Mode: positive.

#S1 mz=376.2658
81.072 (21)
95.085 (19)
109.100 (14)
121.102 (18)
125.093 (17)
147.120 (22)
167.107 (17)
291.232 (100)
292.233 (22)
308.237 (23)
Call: Best ion formula, uncertain: C19H38NO6+. A better scan would help confirm this. Elutes at 339 s.

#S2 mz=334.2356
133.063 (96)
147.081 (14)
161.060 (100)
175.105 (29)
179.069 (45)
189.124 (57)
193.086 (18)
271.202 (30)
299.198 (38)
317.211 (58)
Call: Ion C20H32NO3+, likely [M+NH4]+ of C20H28O3; structure open. Elutes at 340 s.

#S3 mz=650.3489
237.130 (11)
247.152 (12) C12H23O5+
265.157 (56) C19H21O+
269.162 (15)
275.149 (16) C16H21NO3+•
283.169 (30)
293.153 (74) C20H21O2+
311.164 (100) C23H21N+•
353.174 (40) C22H25O4+
371.187 (14) C15H31O10+
Call: Best ion formula, uncertain: C34H52NO11+. Class: Prenol lipids. Elutes at 346 s.

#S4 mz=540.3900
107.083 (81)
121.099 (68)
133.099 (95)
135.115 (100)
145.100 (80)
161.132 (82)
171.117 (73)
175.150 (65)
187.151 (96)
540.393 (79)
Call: Small ions: 161.132 C12H17+, 145.100 C11H13+. Elutes at 349 s.

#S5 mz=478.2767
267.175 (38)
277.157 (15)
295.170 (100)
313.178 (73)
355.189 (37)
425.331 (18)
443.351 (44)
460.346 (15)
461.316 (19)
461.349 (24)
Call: Composition C26H40NO7+; not identified further. Some main peaks are unassigned, so the spectrum may be mixed. Elutes at 353 s.

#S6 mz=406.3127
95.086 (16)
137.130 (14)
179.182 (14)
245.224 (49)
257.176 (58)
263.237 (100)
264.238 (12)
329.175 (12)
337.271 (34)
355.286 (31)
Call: Unknown. Elutes at 354 s.

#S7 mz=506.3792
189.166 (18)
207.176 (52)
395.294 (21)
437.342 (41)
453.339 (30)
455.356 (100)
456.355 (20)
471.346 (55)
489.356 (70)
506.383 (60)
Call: Best ion formula, uncertain: C30H52NO5+. A better scan would help confirm this. Elutes at 356 s.

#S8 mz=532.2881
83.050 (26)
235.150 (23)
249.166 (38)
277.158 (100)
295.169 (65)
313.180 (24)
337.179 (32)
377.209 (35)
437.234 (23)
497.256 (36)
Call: Best ion formula, uncertain: C29H42NO8+. The call may need more than this one scan. Elutes at 360 s.

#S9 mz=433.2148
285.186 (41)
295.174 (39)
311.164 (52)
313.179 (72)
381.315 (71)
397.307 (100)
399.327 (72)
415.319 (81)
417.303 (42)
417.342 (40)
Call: Unassigned. Elutes at 360 s.

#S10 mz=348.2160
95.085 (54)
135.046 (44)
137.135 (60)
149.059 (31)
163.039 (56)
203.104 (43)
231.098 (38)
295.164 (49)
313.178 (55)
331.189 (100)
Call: Losses from the precursor: NH3 to 331.189, H2O + NH3 to 313.178. Small ions: 95.085 C7H11+. Elutes at 361 s.

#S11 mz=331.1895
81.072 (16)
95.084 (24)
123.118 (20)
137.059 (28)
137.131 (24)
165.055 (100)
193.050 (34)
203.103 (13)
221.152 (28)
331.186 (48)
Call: Best ion formula, uncertain: C20H27O4+. This ion alone may not settle the call. Elutes at 361 s.

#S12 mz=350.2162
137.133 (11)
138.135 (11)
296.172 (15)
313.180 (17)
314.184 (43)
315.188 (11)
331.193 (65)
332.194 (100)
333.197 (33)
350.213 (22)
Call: Best ion formula, uncertain: C16H32NO7+. The call may need more than this one scan. Some main peaks are unassigned, so the spectrum may be mixed. Elutes at 363 s.

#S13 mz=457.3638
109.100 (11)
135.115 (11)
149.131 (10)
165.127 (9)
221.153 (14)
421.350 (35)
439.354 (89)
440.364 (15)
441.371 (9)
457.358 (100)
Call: Losses from the precursor: H2O to 439.354. Small ions: 165.127 C11H17O+, 109.100 C8H13+. Elutes at 364 s.

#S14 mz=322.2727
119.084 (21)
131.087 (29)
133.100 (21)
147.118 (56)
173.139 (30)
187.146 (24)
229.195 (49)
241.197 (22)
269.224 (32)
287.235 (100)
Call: Composition C20H36NO2+; not identified further. Elutes at 364 s.

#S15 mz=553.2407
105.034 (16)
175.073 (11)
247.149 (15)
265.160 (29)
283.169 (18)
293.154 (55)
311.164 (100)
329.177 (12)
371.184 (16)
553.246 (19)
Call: Best ion formula, uncertain: C31H37O9+. This ion alone may not settle the call. Elutes at 365 s.

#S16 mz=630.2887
105.033 (48) C7H5O+
251.092 (32) C16H13NO2+•
251.145 (36)
265.162 (35) C12H25O6+
283.169 (51) C19H23O2+
293.151 (67) C20H21O2+
311.161 (100) C20H23O3+
329.179 (37) C13H29O9+
371.185 (65) C25H25NO2+•
595.258 (37)
Call: Best ion formula, uncertain: C33H44NO11+. Elutes at 365 s.

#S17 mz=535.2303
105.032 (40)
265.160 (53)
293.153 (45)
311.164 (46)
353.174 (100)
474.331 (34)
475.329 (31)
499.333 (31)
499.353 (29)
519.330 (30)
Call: Best ion formula, uncertain: C31H35O8+. Elutes at 366 s.

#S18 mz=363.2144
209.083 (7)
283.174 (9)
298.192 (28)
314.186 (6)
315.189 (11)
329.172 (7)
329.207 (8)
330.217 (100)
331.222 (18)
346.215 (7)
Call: Best ion formula, uncertain: C21H31O5+. Elutes at 366 s.

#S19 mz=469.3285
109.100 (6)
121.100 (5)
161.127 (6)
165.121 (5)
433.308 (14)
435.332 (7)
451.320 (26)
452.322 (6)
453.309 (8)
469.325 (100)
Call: Losses from the precursor: 2 H2O to 433.308. Small ions: 161.127 C7H17N2O2+, 109.100 C8H13+. Elutes at 369 s.

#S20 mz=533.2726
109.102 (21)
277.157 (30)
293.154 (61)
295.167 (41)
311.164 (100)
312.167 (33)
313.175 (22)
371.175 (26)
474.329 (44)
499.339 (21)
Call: Composition C29H41O9+; not identified further. This ion alone may not settle the call. Elutes at 375 s.

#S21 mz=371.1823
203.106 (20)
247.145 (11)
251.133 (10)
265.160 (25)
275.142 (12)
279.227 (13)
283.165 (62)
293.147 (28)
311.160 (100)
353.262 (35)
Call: Composition C22H27O5+; not identified further. A better scan would help confirm this. Some main peaks are unassigned, so the spectrum may be mixed. Elutes at 376 s.

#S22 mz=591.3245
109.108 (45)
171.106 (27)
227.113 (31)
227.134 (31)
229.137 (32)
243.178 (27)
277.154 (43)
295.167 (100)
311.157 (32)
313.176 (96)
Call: Composition C31H47N2O9+; not identified further. This ion alone may not settle the call. Elutes at 376 s.

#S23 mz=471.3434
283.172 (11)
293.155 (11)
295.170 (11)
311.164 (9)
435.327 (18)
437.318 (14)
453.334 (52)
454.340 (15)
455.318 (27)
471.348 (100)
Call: Unknown. Elutes at 376 s.

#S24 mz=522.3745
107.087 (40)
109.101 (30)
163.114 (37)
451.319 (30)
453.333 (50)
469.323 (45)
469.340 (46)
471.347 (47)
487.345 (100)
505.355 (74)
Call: Best ion formula, uncertain: C30H52NO6+. A better scan would help confirm this. Elutes at 377 s.

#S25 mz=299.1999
95.086 (9) C7H11+
97.105 (7)
133.064 (12) C9H9O+
137.133 (13)
161.059 (100) C10H9O2+
175.077 (13)
201.085 (10)
217.120 (13) C14H17O2+ (C6H10 lost)
229.122 (8) C15H17O2+ (C5H10 lost)
299.198 (56) precursor
Call: Best ion formula, uncertain: C20H27O2+. Elutes at 381 s.

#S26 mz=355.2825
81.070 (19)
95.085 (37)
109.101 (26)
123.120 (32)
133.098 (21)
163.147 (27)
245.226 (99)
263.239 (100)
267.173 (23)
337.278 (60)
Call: Composition C21H39O4+; not identified further. Elutes at 382 s.

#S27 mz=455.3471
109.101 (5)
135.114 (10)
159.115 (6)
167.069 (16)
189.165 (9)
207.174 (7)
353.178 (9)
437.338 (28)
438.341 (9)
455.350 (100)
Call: Not annotated. Elutes at 383 s.

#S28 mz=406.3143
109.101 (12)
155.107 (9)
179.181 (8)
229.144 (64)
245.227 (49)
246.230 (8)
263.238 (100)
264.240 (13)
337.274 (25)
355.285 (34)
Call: Small ions: 109.101 C8H13+. Elutes at 385 s.

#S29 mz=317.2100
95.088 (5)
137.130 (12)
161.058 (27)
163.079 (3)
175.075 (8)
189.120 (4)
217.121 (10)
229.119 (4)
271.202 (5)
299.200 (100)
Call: Ion C20H29O3+, likely [M+H]+ of C20H28O3; structure open. Elutes at 386 s.

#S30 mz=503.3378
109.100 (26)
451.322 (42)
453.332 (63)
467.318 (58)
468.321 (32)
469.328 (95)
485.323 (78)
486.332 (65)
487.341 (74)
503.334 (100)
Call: Small ions: 109.100 C8H13+. Elutes at 386 s.

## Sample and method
Organism: Euphorbia abdelkuri
Acquired on: maXis
Preparation in this study: Frozen whole plants ground, extracted with ethyl acetate then acetonitrile under sonication, redissolved at 10 mg/ml in methanol/acetonitrile 3:7 with ammonium formate; qTOF maXis II, ESI positive, reverse phase C18.
This injection: material: whole plant, pooled specimens; setting: botanical garden greenhouse; extract: ethyl acetate then acetonitrile; method: LC-MS/MS reverse phase C18, ESI positive, qTOF maXis II
Data set: Metabolomic profiles of 43 Euphorbia species
